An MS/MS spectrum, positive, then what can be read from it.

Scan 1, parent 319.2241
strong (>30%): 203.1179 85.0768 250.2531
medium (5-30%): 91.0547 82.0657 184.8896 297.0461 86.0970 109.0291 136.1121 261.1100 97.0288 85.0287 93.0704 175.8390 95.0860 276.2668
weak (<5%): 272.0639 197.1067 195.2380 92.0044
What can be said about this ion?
Fragments with one fitting formula: 109.0291 C6H5O2+, 97.0288 C5H5O2+, 95.0860 C7H11+, 93.0704 C7H9+, 91.0547 C7H7+, 86.0970 C5H12N+, 85.0768 C4H9N2+, 85.0287 C4H5O2+, 82.0657 C5H8N+. Commonly read as 91.0547 (benzyl or tropylium), though other structures fit. Retention time: 567 s.

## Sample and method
Organism listed for the study: Streptomyces
Acquired on: Q Exactive
Data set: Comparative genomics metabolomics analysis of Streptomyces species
